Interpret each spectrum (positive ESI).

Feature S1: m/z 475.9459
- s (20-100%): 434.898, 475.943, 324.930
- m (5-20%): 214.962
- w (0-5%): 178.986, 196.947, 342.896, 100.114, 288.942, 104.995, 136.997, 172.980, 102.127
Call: Reads as inorganic or metal-containing ion. Confidence 0.80. Eluted at 46 s.

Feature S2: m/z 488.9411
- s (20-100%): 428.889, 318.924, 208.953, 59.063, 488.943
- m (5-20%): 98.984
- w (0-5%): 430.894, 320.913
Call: Reads as inorganic or metal-containing ion. Confidence 0.80. Eluted at 47 s.

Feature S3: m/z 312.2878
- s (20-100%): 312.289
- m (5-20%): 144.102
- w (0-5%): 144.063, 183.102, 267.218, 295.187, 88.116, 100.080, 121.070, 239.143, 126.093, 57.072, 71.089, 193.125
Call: Ion formula probably C19H38NO2+. Confidence 0.87. Eluted at 48 s.
Peak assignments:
- m/z 312.289 C19H38NO2+ precursor
- m/z 144.102 C7H14NO2+
- m/z 126.093 C7H12NO+

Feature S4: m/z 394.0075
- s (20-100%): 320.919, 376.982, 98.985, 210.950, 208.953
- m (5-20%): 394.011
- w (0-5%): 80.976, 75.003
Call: Reads as inorganic or metal-containing ion. Confidence 0.80. Eluted at 51 s.

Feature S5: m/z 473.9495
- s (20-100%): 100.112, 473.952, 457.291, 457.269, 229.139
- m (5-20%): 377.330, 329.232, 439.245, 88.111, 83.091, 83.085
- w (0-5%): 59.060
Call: Small ions: 100.112 C6H14N+, 88.111 C5H14N+, 83.085 C6H11+. No confident formula. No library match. Eluted at 52 s.

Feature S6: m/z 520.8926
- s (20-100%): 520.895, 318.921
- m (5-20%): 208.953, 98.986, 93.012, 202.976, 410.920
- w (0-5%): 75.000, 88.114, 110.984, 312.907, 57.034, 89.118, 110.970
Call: Reads as inorganic or metal-containing ion. Confidence 0.80. Eluted at 54 s.

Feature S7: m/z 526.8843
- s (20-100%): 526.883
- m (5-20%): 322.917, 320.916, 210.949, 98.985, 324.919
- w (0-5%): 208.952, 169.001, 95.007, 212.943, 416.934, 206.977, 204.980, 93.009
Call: Reads as inorganic or metal-containing ion. Confidence 0.80. Eluted at 55 s.

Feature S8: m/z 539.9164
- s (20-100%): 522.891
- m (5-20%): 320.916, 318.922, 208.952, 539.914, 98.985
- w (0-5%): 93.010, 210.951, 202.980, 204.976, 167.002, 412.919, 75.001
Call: Reads as inorganic or metal-containing ion. Confidence 0.80. Eluted at 55 s.

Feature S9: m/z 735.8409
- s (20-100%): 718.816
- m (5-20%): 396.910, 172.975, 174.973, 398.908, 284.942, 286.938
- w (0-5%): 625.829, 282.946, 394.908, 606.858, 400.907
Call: Precursor loses NH3 to 718.816. Formula candidates: C17H8BrClN3O23+, score 0.08. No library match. Eluted at 58 s.

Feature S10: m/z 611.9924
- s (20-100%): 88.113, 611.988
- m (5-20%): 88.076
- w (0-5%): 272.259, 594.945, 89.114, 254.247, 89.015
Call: Small ions: 88.113 C5H14N+, 88.076 C4H10NO+. No confident formula. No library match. Eluted at 60 s.

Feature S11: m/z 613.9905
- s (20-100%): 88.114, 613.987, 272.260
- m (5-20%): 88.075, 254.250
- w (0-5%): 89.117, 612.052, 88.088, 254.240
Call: Small ions: 88.114 C5H14N+, 88.075 C4H10NO+. No confident formula. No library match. Eluted at 60 s.

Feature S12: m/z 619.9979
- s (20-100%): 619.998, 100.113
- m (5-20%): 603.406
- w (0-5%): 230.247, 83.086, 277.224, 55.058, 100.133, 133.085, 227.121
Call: Small ions: 100.113 C6H14N+, 83.086 C6H11+. No confident formula. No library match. Eluted at 60 s.

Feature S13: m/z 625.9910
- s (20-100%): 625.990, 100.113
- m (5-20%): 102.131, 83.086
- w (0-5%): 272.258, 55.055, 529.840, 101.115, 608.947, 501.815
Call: Small ions: 100.113 C6H14N+, 83.086 C6H11+. No confident formula. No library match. Eluted at 60 s.

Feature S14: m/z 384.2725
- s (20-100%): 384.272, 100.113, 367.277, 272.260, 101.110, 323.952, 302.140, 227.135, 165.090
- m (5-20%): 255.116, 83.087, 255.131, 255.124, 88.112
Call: Small ions: 100.113 C6H14N+, 88.112 C5H14N+, 83.087 C6H11+. No confident formula. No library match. Eluted at 65 s.

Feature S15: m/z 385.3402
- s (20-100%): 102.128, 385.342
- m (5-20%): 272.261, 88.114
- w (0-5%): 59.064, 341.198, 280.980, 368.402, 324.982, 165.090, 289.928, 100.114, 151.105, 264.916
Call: Formula candidates: C22H45N2O3+, score 0.58. If right, neutral C22H44N2O3, [M+H]+. Under C22H45N2O3+: peaks explained: 272.261 C16H34NO2+, 102.128 C6H16N+, 88.114 C5H14N+. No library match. Eluted at 69 s.

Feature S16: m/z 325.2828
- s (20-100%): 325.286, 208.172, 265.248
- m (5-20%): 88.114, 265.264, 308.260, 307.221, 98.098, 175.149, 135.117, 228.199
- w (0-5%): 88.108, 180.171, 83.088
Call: Ion formula probably C19H37N2O2+. Confidence 0.53. Eluted at 72 s.
Peak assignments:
- m/z 325.286 C19H37N2O2+ precursor
- m/z 308.260 C19H34NO2+
- m/z 265.264 C17H33N2+
- m/z 208.172 C13H22NO+
- m/z 175.149 C13H19+
- m/z 135.117 C10H15+
- m/z 98.098 C6H12N+

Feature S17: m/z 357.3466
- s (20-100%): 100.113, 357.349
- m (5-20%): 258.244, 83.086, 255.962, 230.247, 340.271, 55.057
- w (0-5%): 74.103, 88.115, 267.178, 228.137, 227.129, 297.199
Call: Small ions: 100.113 C6H14N+, 83.086 C6H11+. Formula candidates: C21H45N2O2+, score 0.33. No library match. Eluted at 75 s.

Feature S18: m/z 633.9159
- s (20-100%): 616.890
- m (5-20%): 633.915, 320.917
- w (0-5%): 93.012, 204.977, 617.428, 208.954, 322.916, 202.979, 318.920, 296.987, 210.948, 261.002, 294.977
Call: Reads as inorganic or metal-containing ion. Confidence 0.80. Eluted at 75 s.

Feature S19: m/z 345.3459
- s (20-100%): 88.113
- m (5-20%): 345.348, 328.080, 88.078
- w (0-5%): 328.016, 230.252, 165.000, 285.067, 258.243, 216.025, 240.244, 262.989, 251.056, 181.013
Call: Small ions: 88.113 C5H14N+. Formula candidates: C20H45N2O2+, score 0.17. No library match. Eluted at 77 s.

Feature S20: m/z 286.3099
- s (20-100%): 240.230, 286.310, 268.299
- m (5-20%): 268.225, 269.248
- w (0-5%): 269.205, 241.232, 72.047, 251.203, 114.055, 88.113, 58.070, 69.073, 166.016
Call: C18H40NO+; most likely C18H39NO as [M+H]+. No structure assigned. Eluted at 80 s.

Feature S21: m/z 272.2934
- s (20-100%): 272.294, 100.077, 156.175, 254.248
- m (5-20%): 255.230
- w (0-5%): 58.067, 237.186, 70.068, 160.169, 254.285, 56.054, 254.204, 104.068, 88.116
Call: C17H38NO+; most likely C17H37NO as [M+H]+. No structure assigned. Eluted at 87 s.

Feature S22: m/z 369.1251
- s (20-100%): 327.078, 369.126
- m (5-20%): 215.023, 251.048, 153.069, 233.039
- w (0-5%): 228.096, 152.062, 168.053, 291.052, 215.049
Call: [M+H]+ of C21H21O4P; a weak lead is diphenyl (4-propan-2-ylphenyl) phosphate, CC(C)c1ccc(OP(=O)(Oc2ccccc2)Oc2ccccc2)cc1 or something close to it. Likely class: Organic phosphoric acids and derivatives. Confidence 0.51. Eluted at 88 s.
Peak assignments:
- m/z 369.126 C21H22O4P+ precursor
- m/z 327.078 C18H16O4P+
Structure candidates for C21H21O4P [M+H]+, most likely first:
- 0.30 2-Isopropylphenyl diphenyl phosphate, CC(C)c1ccccc1OP(=O)(Oc1ccccc1)Oc1ccccc1
- 0.19 diphenyl (4-propan-2-ylphenyl) phosphate, CC(C)c1ccc(OP(=O)(Oc2ccccc2)Oc2ccccc2)cc1
- 0.03 diphenyl (3-propan-2-ylphenyl) phosphate, CC(C)c1cccc(OP(=O)(Oc2ccccc2)Oc2ccccc2)c1
- 0.48 other

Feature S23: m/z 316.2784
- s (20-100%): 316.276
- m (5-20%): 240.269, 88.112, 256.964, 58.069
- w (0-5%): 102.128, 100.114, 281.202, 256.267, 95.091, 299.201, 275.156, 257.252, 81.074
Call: Small ions: 102.128 C6H16N+, 88.112 C5H14N+. No confident formula. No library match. Eluted at 90 s.

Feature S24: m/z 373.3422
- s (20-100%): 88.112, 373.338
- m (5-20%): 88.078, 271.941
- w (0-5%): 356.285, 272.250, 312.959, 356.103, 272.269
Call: Small ions: 88.112 C5H14N+. Formula candidates: C21H45N2O3+, score 0.28. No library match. Eluted at 90 s.

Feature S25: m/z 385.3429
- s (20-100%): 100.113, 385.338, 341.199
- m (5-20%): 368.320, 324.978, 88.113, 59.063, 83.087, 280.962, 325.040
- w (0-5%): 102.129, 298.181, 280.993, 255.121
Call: Precursor loses NH3 to 368.320. Formula candidates: C22H45N2O3+, score 0.90. If right, neutral C22H44N2O3, [M+H]+. Under C22H45N2O3+: fragments: 368.320 C22H42NO3+, 100.113 C6H14N+, 88.113 C5H14N+, 83.087 C6H11+. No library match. Eluted at 91 s.

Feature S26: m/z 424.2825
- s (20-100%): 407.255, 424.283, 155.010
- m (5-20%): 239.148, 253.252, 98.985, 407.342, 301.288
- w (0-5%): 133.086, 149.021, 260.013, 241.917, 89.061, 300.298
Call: Precursor loses NH3 to 407.255. Formula candidates: C20H43NO6P+, score 0.50; C25H39NNaO3+, score 0.15. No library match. Eluted at 99 s.

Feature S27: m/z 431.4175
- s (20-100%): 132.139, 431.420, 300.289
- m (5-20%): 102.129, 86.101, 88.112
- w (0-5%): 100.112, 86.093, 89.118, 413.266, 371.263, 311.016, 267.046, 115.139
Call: Small ions: 132.139 C7H18NO+, 102.129 C6H16N+, 88.112 C5H14N+. Formula candidates: C25H55N2O3+, score 0.08. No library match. Eluted at 99 s.

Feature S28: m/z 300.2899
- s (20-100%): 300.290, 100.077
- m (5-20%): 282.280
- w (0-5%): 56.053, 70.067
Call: Tentatively the lipid SPB 18:1;O2 (C18H37NO2, [M+H]+). Confidence 0.51. Eluted at 100 s.
Peak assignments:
- m/z 300.290 C18H38NO2+ precursor
- m/z 282.280 C18H36NO+
- m/z 100.077 C5H10NO+

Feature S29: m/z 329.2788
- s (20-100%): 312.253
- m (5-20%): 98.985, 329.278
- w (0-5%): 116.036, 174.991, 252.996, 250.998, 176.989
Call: Precursor loses NH3 to 312.253. Formula candidates: C18H37N2O3+, score 0.92. If right, neutral C18H36N2O3, [M+H]+. Under C18H37N2O3+: main product ions: 312.253 C18H34NO3+, 116.036 C4H6NO3+. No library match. Eluted at 101 s.

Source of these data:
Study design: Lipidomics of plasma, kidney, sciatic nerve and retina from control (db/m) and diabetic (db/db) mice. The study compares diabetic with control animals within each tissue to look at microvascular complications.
Material: lipid standards
Run type: standard
Title: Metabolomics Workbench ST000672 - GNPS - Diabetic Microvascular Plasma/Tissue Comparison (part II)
